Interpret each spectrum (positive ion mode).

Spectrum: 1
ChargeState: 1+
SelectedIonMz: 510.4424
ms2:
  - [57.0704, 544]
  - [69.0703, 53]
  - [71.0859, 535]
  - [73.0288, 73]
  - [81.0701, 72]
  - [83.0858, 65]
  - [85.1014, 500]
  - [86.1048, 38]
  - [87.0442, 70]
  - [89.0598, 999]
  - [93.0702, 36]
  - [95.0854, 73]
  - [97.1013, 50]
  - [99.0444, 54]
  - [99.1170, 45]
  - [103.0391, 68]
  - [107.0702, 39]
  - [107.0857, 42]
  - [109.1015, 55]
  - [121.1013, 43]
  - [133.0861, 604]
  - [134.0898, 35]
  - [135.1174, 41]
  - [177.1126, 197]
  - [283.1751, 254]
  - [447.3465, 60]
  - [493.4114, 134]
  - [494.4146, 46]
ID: Fragments with one fitting formula: 109.1015 C8H13+, 103.0391 C4H7O3+, 95.0854 C7H11+, 89.0598 C4H9O2+, 87.0442 C4H7O2+, 85.1014 C6H13+, 83.0858 C6H11+, 81.0701 C6H9+, 73.0288 C3H5O2+, 71.0859 C5H11+, 69.0703 C5H9+, 57.0704 C4H9+. Retention time: 294 s.

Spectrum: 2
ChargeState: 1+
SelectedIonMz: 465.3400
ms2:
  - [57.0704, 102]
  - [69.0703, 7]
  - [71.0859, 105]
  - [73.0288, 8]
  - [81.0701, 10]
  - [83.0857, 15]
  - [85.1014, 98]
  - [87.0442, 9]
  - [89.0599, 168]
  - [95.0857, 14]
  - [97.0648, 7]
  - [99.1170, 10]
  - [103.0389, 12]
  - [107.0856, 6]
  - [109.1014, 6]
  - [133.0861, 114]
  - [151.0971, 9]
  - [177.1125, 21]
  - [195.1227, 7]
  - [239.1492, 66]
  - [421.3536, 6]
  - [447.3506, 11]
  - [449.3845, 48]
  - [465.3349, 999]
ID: Tentative formulas, best first: C24H49O8+ 0.15. Fragments with one fitting formula: 103.0389 C4H7O3+, 99.1170 C7H15+, 95.0857 C7H11+, 89.0599 C4H9O2+, 87.0442 C4H7O2+, 85.1014 C6H13+, 83.0857 C6H11+, 81.0701 C6H9+, 71.0859 C5H11+, 57.0704 C4H9+. Retention time: 295 s.

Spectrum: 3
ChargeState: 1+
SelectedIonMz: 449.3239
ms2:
  - [57.0704, 219, "C4H9+"]
  - [59.0610, 30]
  - [69.0704, 37, "C5H9+"]
  - [71.0859, 193, "C5H11+"]
  - [81.0702, 110, "C6H9+"]
  - [83.0857, 25, "C6H11+"]
  - [85.1012, 152, "C6H13+"]
  - [87.0443, 91, "C4H7O2+"]
  - [89.0599, 286]
  - [95.0857, 113, "C7H11+"]
  - [97.1015, 30, "C7H13+"]
  - [101.0599, 85, "C5H9O2+"]
  - [107.0859, 34, "C8H11+"]
  - [109.1016, 69, "C8H13+"]
  - [119.0851, 46, "C9H11+"]
  - [121.1014, 28]
  - [123.1169, 66, "C9H15+"]
  - [133.0861, 141]
  - [135.1174, 63, "C10H15+"]
  - [151.1132, 27, "C10H15O+"]
  - [159.1172, 31, "C12H15+"]
  - [161.1332, 90, "C12H17+"]
  - [187.1484, 439, "C14H19+"]
  - [188.1519, 34]
  - [322.2445, 32]
  - [323.2569, 73]
  - [447.3486, 32]
  - [449.3271, 999, "C25H46NaO5+ precursor"]
ID: Ion C25H46NaO5+, likely [M+Na]+ of C25H46O5; structure open. This scan alone may not settle the call. Retention time: 295 s.

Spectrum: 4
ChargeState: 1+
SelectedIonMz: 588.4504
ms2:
  - [57.0704, 276, "C4H9+"]
  - [69.0704, 51, "C5H9+"]
  - [71.0859, 301, "C5H11+"]
  - [81.0702, 62, "C6H9+"]
  - [83.0858, 55, "C6H11+"]
  - [85.1013, 186, "C6H13+"]
  - [87.0443, 150, "C4H7O2+"]
  - [89.0599, 999]
  - [93.0699, 57, "C7H9+"]
  - [95.0857, 75, "C7H11+"]
  - [109.1014, 61, "C8H13+"]
  - [121.0650, 326, "C8H9O+"]
  - [121.1013, 49]
  - [123.0804, 48]
  - [125.0964, 46]
  - [133.0861, 622]
  - [135.0803, 53]
  - [147.0804, 83, "C10H11O+"]
  - [149.0964, 47, "C10H13O+"]
  - [165.0913, 226, "C10H13O2+"]
  - [177.1127, 138]
  - [209.1173, 102, "C12H17O3+"]
  - [289.2523, 140, "C20H33O+"]
  - [317.1727, 235]
  - [333.2796, 165]
  - [403.2335, 139, "C20H35O8+"]
  - [447.3492, 67]
  - [571.4186, 55, "C32H59O8+ loss of NH3"]
ID: [M+NH4]+ of C32H58O8; a weak lead is CCCCCCCCCCCCc1ccc(OCCOCCOCCOCCOCCOCCOCCO)cc1 or something close to it. Retention time: 295 s.
Structure candidates for C32H58O8 [M+NH4]+, most likely first: 9% CCCCCCCCCCCCc1ccc(OCCOCCOCCOCCOCCOCCOCCO)cc1; 3% CCCCCCCCCCC(C)c1ccc(OCCOCCOCCOCCOCCOCCOCCO)cc1 (in silico); 88% other

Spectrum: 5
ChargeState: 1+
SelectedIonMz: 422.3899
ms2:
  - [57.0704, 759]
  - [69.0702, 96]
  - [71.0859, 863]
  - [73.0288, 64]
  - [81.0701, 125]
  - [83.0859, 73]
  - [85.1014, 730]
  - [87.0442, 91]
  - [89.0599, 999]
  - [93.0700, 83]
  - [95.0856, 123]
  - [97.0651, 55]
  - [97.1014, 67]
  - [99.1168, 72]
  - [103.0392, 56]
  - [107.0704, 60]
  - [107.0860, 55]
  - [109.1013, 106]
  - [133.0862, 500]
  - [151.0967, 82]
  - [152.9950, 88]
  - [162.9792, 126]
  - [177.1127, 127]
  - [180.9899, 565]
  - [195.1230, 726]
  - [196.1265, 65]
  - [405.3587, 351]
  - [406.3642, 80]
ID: Fragments with one fitting formula: 109.1013 C8H13+, 107.0860 C8H11+, 107.0704 C4H11O3+, 103.0392 C4H7O3+, 99.1168 C7H15+, 97.1014 C7H13+, 95.0856 C7H11+, 93.0700 C7H9+, 89.0599 C4H9O2+, 87.0442 C4H7O2+, 85.1014 C6H13+, 83.0859 C6H11+, 81.0701 C6H9+, 73.0288 C3H5O2+, 71.0859 C5H11+, 69.0702 C5H9+, 57.0704 C4H9+. Retention time: 296 s.

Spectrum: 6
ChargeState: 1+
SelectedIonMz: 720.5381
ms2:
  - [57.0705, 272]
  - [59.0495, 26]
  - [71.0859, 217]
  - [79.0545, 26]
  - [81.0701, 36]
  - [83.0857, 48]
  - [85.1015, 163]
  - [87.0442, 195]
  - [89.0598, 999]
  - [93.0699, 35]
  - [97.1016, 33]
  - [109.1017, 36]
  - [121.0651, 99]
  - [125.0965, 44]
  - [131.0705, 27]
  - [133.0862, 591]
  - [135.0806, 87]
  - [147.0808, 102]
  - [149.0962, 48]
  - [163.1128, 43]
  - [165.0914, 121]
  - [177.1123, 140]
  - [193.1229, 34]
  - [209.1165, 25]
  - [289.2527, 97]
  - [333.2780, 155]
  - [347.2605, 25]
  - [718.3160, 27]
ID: Fragments with one fitting formula: 89.0598 C4H9O2+, 87.0442 C4H7O2+, 85.1015 C6H13+, 71.0859 C5H11+, 57.0705 C4H9+. Retention time: 296 s.

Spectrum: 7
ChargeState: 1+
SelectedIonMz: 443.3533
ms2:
  - [57.0704, 464, "C4H9+"]
  - [69.0703, 443, "C5H9+"]
  - [71.0859, 384, "C5H11+"]
  - [81.0701, 536, "C6H9+"]
  - [83.0858, 398, "C6H11+"]
  - [85.1014, 340, "C6H13+"]
  - [95.0857, 482, "C7H11+"]
  - [97.1013, 355, "C7H13+"]
  - [107.0857, 218, "C8H11+"]
  - [109.1014, 388, "C8H13+"]
  - [111.1170, 201, "C8H15+"]
  - [121.1016, 200]
  - [123.1168, 170, "C9H15+"]
  - [127.0755, 222, "C7H11O2+"]
  - [133.1014, 196, "C10H13+"]
  - [135.1170, 177, "C10H15+"]
  - [145.1015, 191, "C11H13+"]
  - [147.1171, 173, "C11H15+"]
  - [159.1170, 198, "C12H15+"]
  - [183.1172, 179, "C14H15+"]
  - [185.1329, 185, "C14H17+"]
  - [199.1485, 203, "C15H19+"]
  - [239.1799, 272, "C18H23+"]
  - [299.2579, 599, "C18H35O3+"]
  - [300.2615, 177]
  - [379.3369, 232, "C28H43+ loss of CH2O2 + H2O"]
  - [425.3424, 310, "C29H45O2+ loss of H2O"]
  - [443.3530, 999, "C29H47O3+ precursor"]
ID: Ion formula C29H47O3+; adduct and structure open. Likely class: Steroids and steroid derivatives. This scan alone may not settle the call. Retention time: 296 s.

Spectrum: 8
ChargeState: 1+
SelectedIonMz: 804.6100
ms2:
  - [57.0704, 231, "C4H9+"]
  - [69.0703, 33]
  - [71.0859, 238, "C5H11+"]
  - [73.0289, 16]
  - [73.0652, 91, "C4H9O+"]
  - [83.0859, 33]
  - [85.1014, 170, "C6H13+"]
  - [87.0443, 112, "C4H7O2+"]
  - [89.0599, 999, "C4H9O2+"]
  - [90.0631, 29]
  - [97.1013, 52, "C7H13+"]
  - [99.1170, 18]
  - [107.0705, 24]
  - [111.1170, 35]
  - [117.0911, 89, "C6H13O2+"]
  - [131.0708, 36]
  - [133.0861, 468, "C6H13O3+"]
  - [134.0897, 23]
  - [135.1017, 15]
  - [175.0962, 27]
  - [177.1124, 123, "C8H17O4+"]
  - [221.1386, 16]
  - [285.2800, 27]
  - [447.3483, 41]
  - [448.3490, 19]
ID: [M+NH4]+ of C40H82O14; a weak lead is CCCCCCCCCCCCCCOCCOCCOCCOCCOCCOCCOCCOCCOCCOCCOCCOCCOCCO or something close to it. Likely class: Organooxygen compounds. Retention time: 296 s.
Structure candidates for C40H82O14 [M+NH4]+, most likely first: 52% CCCCCCCCCCCCCCOCCOCCOCCOCCOCCOCCOCCOCCOCCOCCOCCOCCOCCO; 48% other

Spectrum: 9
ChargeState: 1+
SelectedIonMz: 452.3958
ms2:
  - [57.0704, 316, "C4H9+"]
  - [69.0703, 47, "C5H9+"]
  - [71.0859, 335, "C5H11+"]
  - [73.0289, 30]
  - [73.0651, 26]
  - [81.0703, 33]
  - [83.0858, 38]
  - [85.1014, 210, "C6H13+"]
  - [87.0443, 24]
  - [89.0599, 999]
  - [90.0631, 36]
  - [95.0857, 43, "C7H11+"]
  - [97.0650, 33]
  - [97.1012, 40]
  - [99.1171, 31]
  - [107.0704, 26]
  - [109.1013, 23]
  - [125.0599, 34]
  - [133.0861, 609]
  - [134.0894, 35]
  - [151.0968, 52, "C6H15O4+"]
  - [177.1124, 109]
  - [195.1231, 37]
  - [239.1492, 328, "C10H23O6+"]
  - [240.1524, 42]
  - [435.3690, 124, "C24H51O6+ loss of NH3"]
  - [436.3717, 35]
  - [447.3469, 36]
ID: [M+NH4]+ of C24H50O6; a weak lead is CCCCCCCCCCCCCCOCCOCCOCCOCCOCCO or something close to it. Likely class: Organooxygen compounds. Retention time: 296 s.
Structure candidates for C24H50O6 [M+NH4]+, most likely first: 55% CCCCCCCCCCCCCCOCCOCCOCCOCCOCCO; 45% other

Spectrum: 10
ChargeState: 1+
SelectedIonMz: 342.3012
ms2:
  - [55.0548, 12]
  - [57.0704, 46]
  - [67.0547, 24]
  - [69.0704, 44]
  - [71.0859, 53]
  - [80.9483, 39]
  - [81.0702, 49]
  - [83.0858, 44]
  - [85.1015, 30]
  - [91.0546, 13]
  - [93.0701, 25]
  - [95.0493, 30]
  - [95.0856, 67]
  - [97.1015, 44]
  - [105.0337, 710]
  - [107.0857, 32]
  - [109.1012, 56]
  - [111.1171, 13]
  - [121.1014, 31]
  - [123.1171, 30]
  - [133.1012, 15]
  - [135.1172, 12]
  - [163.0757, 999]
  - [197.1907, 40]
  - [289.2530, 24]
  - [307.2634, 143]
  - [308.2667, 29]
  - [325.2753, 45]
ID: Best ion formula, uncertain: C20H40NO3+. Retention time: 297 s.

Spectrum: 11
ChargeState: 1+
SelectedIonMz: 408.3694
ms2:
  - [57.0704, 302, "C4H9+"]
  - [69.0703, 30]
  - [71.0859, 346, "C5H11+"]
  - [72.0891, 18]
  - [73.0288, 24]
  - [73.0651, 22]
  - [81.0701, 27]
  - [83.0857, 22]
  - [85.1014, 242, "C6H13+"]
  - [86.1045, 15]
  - [89.0598, 999]
  - [90.0631, 39]
  - [95.0858, 18]
  - [97.1013, 20]
  - [99.1170, 26]
  - [107.0704, 82, "C4H11O3+"]
  - [109.0655, 14]
  - [113.1324, 18]
  - [127.0754, 19]
  - [133.0861, 460]
  - [134.0894, 22]
  - [151.0968, 66, "C6H15O4+"]
  - [177.1124, 106]
  - [195.1230, 627, "C8H19O5+"]
  - [196.1263, 52]
  - [257.0450, 19]
  - [391.3427, 224, "C22H47O5+ loss of NH3"]
  - [392.3459, 59]
ID: [M+NH4]+ of C22H46O5; a weak lead is 2-[2-[2-(2-tetradecoxyethoxy)ethoxy]ethoxy]ethanol, CCCCCCCCCCCCCCOCCOCCOCCOCCO or something close to it. Likely class: Organooxygen compounds. Retention time: 297 s.
Structure candidates for C22H46O5 [M+NH4]+, most likely first: 69% 2-[2-[2-(2-tetradecoxyethoxy)ethoxy]ethoxy]ethanol, CCCCCCCCCCCCCCOCCOCCOCCOCCO; 31% other

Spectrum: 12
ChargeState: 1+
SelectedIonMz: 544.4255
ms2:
  - [57.0704, 433, "C4H9+"]
  - [71.0859, 299, "C5H11+"]
  - [81.0702, 100, "C6H9+"]
  - [83.0855, 43, "C6H11+"]
  - [85.1014, 229, "C6H13+"]
  - [87.0443, 95, "C4H7O2+"]
  - [89.0599, 999]
  - [90.0632, 54]
  - [93.0700, 88, "C7H9+"]
  - [95.0855, 67, "C7H11+"]
  - [97.1013, 47, "C7H13+"]
  - [109.1016, 63, "C8H13+"]
  - [121.0649, 520, "C8H9O+"]
  - [133.0862, 627]
  - [147.0807, 108, "C10H11O+"]
  - [149.0964, 50, "C10H13O+"]
  - [163.1116, 54, "C11H15O+"]
  - [165.0913, 418, "C10H13O2+"]
  - [167.1069, 51, "C10H15O2+"]
  - [177.1127, 167]
  - [191.1071, 59, "C12H15O2+"]
  - [209.1177, 229, "C12H17O3+"]
  - [289.2522, 127, "C20H33O+"]
  - [333.2793, 199]
  - [359.2074, 360, "C18H31O7+"]
  - [360.2110, 47]
  - [447.3477, 75, "C28H47O4+ loss of C2H11NO3"]
  - [527.3962, 65, "C30H55O7+ loss of NH3"]
ID: Ion C30H58NO7+, likely [M+NH4]+ of C30H54O7; structure open. This scan alone may not settle the call. Retention time: 297 s.

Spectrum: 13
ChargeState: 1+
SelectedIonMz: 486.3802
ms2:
  - [55.0547, 233, "C4H7+"]
  - [57.0704, 452, "C4H9+"]
  - [59.0608, 299]
  - [67.0546, 184, "C5H7+"]
  - [69.0703, 621, "C5H9+"]
  - [71.0859, 250, "C5H11+"]
  - [81.0702, 596, "C6H9+"]
  - [83.0857, 644, "C6H11+"]
  - [85.1014, 189, "C6H13+"]
  - [93.0698, 254, "C7H9+"]
  - [95.0857, 485, "C7H11+"]
  - [97.0649, 386, "C6H9O+"]
  - [97.1013, 732, "C7H13+"]
  - [107.0856, 173, "C8H11+"]
  - [109.1014, 428, "C8H13+"]
  - [111.1168, 375, "C8H15+"]
  - [121.1014, 160]
  - [123.1171, 214, "C9H15+"]
  - [125.0598, 352, "C7H9O2+"]
  - [125.0963, 150]
  - [135.1170, 176, "C10H15+"]
  - [153.0909, 171, "C9H13O2+"]
  - [291.2673, 218, "C20H35O+"]
  - [327.2898, 999, "C20H39O3+"]
  - [328.2932, 185]
  - [447.3477, 218]
  - [451.3432, 559, "C27H47O5+ loss of H2O + NH3"]
  - [452.3466, 268]
ID: Best ion formula, uncertain: C27H52NO6+. Retention time: 298 s.

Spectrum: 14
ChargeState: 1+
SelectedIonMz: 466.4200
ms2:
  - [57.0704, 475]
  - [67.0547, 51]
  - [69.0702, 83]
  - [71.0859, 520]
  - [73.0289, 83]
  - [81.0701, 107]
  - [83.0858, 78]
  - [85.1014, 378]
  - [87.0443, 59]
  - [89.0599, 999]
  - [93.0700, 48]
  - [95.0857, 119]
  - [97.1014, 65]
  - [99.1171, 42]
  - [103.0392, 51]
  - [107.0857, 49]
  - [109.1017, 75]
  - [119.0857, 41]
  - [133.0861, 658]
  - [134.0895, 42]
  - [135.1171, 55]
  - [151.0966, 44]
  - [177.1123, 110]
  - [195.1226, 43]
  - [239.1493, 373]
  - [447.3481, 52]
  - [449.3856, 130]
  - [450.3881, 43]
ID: Fragments with one fitting formula: 135.1171 C10H15+, 109.1017 C8H13+, 103.0392 C4H7O3+, 97.1014 C7H13+, 95.0857 C7H11+, 89.0599 C4H9O2+, 87.0443 C4H7O2+, 85.1014 C6H13+, 83.0858 C6H11+, 81.0701 C6H9+, 73.0289 C3H5O2+, 71.0859 C5H11+, 69.0702 C5H9+, 67.0547 C5H7+, 57.0704 C4H9+. Retention time: 298 s.

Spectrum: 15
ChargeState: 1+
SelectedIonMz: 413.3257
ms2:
  - [57.0704, 276, "C4H9+"]
  - [69.0703, 79, "C5H9+"]
  - [71.0859, 314, "C5H11+"]
  - [81.0701, 145, "C6H9+"]
  - [83.0858, 86, "C6H11+"]
  - [85.1014, 189, "C6H13+"]
  - [89.0599, 198]
  - [93.0701, 97, "C7H9+"]
  - [95.0857, 127, "C7H11+"]
  - [97.1012, 72, "C7H13+"]
  - [99.0807, 56, "C6H11O+"]
  - [107.0858, 71, "C8H11+"]
  - [109.1014, 59, "C8H13+"]
  - [121.0650, 360, "C8H9O+"]
  - [121.1015, 82]
  - [122.0686, 56]
  - [125.0964, 60]
  - [133.0861, 87]
  - [133.1020, 45, "C10H13+"]
  - [135.1172, 44, "C10H15+"]
  - [139.0760, 52, "C8H11O2+"]
  - [165.0912, 273, "C10H13O2+"]
  - [166.0958, 51]
  - [227.1282, 451, "C12H19O4+"]
  - [228.1324, 66]
  - [344.2259, 78]
  - [379.3235, 58]
  - [413.3267, 999, "C24H45O5+ precursor"]
ID: Best ion formula, uncertain: C24H45O5+. Another ion of the same compound would help confirm this. Retention time: 298 s.

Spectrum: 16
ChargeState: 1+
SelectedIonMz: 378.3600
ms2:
  - [57.0704, 670, "C4H9+"]
  - [69.0704, 36]
  - [71.0859, 832, "C5H11+"]
  - [72.0893, 25]
  - [73.0287, 203, "C3H5O2+"]
  - [81.0701, 81, "C6H9+"]
  - [83.0493, 34]
  - [83.0859, 68, "C6H11+"]
  - [85.0653, 28]
  - [85.1014, 594, "C6H13+"]
  - [89.0599, 976]
  - [93.0702, 40]
  - [95.0857, 114, "C7H11+"]
  - [97.1012, 39]
  - [99.1168, 32]
  - [107.0703, 83, "C4H11O3+"]
  - [109.1014, 67, "C8H13+"]
  - [113.1324, 31]
  - [119.0860, 31]
  - [129.0186, 69]
  - [133.0858, 208]
  - [135.1170, 33]
  - [151.0967, 999, "C6H15O4+"]
  - [152.1006, 81]
  - [185.0813, 27]
  - [195.1227, 34]
  - [337.1057, 81]
  - [361.3338, 116, "C21H45O4+ loss of NH3"]
ID: Ion C21H48NO4+, likely [M+NH4]+ of C21H44O4; structure open. This scan alone may not settle the call. Retention time: 298 s.
Structure candidates for C21H44O4 [M+NH4]+, most likely first: 43% 2-[2-(2-pentadecoxyethoxy)ethoxy]ethanol, CCCCCCCCCCCCCCCOCCOCCOCCO; 57% other

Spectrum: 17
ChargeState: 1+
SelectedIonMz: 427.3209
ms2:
  - [55.0548, 55, "C4H7+"]
  - [57.0704, 78, "C4H9+"]
  - [69.0703, 89, "C5H9+"]
  - [71.0858, 77, "C5H11+"]
  - [81.0702, 136, "C6H9+"]
  - [83.0495, 59, "C5H7O+"]
  - [83.0857, 83, "C6H11+"]
  - [85.0650, 52, "C5H9O+"]
  - [85.1014, 57, "C6H13+"]
  - [87.0443, 53, "C4H7O2+"]
  - [93.0700, 52, "C7H9+"]
  - [95.0857, 148, "C7H11+"]
  - [97.1014, 98, "C7H13+"]
  - [107.0854, 81, "C8H11+"]
  - [109.1014, 130, "C8H13+"]
  - [121.1013, 110]
  - [123.1171, 64, "C9H15+"]
  - [127.0755, 86, "C7H11O2+"]
  - [133.1011, 61, "C10H13+"]
  - [135.1173, 74, "C10H15+"]
  - [175.1118, 65, "C12H15O+"]
  - [243.1749, 61, "C17H23O+"]
  - [273.2212, 69, "C19H29O+"]
  - [339.2681, 63, "C24H35O+ loss of C4H8O2"]
  - [340.2763, 132, "C24H36O+•"]
  - [381.3160, 468, "C27H41O+ loss of CH2O2"]
  - [382.3188, 145]
  - [427.3211, 999, "C28H43O3+ precursor"]
ID: Best ion formula, uncertain: C28H43O3+. This scan alone may not settle the call. Retention time: 299 s.

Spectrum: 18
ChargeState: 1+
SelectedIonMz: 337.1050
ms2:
  - [55.0548, 39, "C4H7+"]
  - [57.0704, 89, "C4H9+"]
  - [67.0546, 36, "C5H7+"]
  - [69.0703, 120, "C5H9+"]
  - [71.0860, 69, "C5H11+"]
  - [81.0701, 88, "C6H9+"]
  - [83.0857, 110, "C6H11+"]
  - [85.1013, 37, "C6H13+"]
  - [93.0700, 29, "C7H9+"]
  - [95.0856, 90, "C7H11+"]
  - [97.1014, 117, "C7H13+"]
  - [107.0854, 47, "C8H11+"]
  - [109.1014, 65, "C8H13+"]
  - [111.1168, 57]
  - [119.0862, 41, "C9H11+"]
  - [121.1013, 45]
  - [123.1168, 38]
  - [133.1013, 54, "C10H13+"]
  - [135.1167, 35, "C10H15+"]
  - [137.0963, 31, "C9H13O+"]
  - [147.1170, 52, "C11H15+"]
  - [149.1328, 37]
  - [161.1324, 38]
  - [165.1275, 25]
  - [175.1483, 36]
  - [301.2889, 40]
  - [319.2261, 68]
  - [337.1048, 999, "C18H18NaO5+ precursor"]
ID: Ion C18H18NaO5+, likely [M+Na]+ of C18H18O5; structure open. Retention time: 299 s.

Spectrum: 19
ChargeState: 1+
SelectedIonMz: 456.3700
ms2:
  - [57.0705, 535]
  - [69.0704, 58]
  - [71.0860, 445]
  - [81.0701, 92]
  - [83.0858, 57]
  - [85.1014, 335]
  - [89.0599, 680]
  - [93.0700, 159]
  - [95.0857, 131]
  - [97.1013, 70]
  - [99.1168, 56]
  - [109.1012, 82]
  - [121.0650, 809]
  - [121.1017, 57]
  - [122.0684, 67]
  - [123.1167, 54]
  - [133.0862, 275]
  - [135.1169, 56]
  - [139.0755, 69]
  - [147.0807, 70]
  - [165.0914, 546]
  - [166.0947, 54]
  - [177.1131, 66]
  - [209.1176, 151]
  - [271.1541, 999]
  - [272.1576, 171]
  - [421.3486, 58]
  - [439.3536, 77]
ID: Fragments with one fitting formula: 135.1169 C10H15+, 123.1167 C9H15+, 109.1012 C8H13+, 99.1168 C7H15+, 97.1013 C7H13+, 95.0857 C7H11+, 93.0700 C7H9+, 89.0599 C4H9O2+, 85.1014 C6H13+, 83.0858 C6H11+, 81.0701 C6H9+, 71.0860 C5H11+, 69.0704 C5H9+, 57.0705 C4H9+. Retention time: 299 s.

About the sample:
Sample origin: Homo sapiens
Instrument: Q Exactive
Study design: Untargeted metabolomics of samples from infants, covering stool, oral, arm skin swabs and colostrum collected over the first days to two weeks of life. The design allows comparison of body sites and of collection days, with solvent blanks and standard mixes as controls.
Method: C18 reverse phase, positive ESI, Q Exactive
Time: day 2
Material: arm skin swab
Extract: ethanol-water (9:1)
MassIVE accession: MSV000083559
